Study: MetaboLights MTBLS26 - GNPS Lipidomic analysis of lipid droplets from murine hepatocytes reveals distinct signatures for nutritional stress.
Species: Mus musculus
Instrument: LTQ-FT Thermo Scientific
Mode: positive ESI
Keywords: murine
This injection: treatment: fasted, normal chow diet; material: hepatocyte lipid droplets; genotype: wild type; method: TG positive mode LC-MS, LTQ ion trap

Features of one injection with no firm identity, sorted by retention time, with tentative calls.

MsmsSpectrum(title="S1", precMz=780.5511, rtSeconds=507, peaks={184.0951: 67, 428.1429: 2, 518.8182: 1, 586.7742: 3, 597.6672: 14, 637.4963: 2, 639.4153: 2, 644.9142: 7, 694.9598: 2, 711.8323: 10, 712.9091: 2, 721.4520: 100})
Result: Tentative composition C42H80NNaO8P+. Much of the strong signal is not assigned to this ion.

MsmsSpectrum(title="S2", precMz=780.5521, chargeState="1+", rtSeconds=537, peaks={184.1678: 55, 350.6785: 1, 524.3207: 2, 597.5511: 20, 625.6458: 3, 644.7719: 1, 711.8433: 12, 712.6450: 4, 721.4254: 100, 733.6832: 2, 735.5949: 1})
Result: The ion is C42H80NNaO8P+. Another ion of the same compound would help confirm this. Much of the strong signal is not assigned to this ion.

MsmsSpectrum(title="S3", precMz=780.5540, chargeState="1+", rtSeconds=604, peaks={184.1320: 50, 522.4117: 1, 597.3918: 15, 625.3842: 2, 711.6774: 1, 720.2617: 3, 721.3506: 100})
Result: Tentative composition C44H79NO8P+. A better scan would help confirm this. Much of the strong signal is not assigned to this ion.

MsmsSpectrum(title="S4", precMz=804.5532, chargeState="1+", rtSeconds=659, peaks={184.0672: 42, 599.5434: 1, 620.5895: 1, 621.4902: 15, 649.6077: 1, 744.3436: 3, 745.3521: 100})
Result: Tentative composition C44H80NNaO8P+. Much of the strong signal is not assigned to this ion.

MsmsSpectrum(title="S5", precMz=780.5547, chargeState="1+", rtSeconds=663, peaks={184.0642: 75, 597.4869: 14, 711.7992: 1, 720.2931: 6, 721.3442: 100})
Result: Tentative composition C44H79NO8P+. A better scan would help confirm this. Much of the strong signal is not assigned to this ion.

MsmsSpectrum(title="S6", precMz=786.6014, chargeState="1+", rtSeconds=672, peaks={184.0509: 100, 185.1202: 4, 186.1967: 4, 414.3524: 2, 502.0974: 2, 530.1918: 1, 601.3654: 2, 645.5599: (38, "C38H78O5P+ loss of C6H7NO3"), 663.5634: 5, 718.6487: 1, 742.1884: 1, 743.3190: 80})
Result: Tentative composition C44H85NO8P+. Estimated probability 0.67.

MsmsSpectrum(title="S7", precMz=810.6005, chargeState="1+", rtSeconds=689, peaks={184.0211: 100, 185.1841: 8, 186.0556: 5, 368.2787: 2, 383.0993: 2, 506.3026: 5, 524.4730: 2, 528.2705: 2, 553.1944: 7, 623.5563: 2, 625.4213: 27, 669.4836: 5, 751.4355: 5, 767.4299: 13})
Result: Tentative composition C46H85NO8P+.

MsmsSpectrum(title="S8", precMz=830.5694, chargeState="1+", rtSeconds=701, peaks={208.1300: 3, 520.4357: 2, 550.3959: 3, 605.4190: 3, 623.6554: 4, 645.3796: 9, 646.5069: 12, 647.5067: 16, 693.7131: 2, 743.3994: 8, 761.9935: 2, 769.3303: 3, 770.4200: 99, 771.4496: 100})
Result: Tentative composition C48H81NO8P+. A better scan would help confirm this. Much of the strong signal is not assigned to this ion.
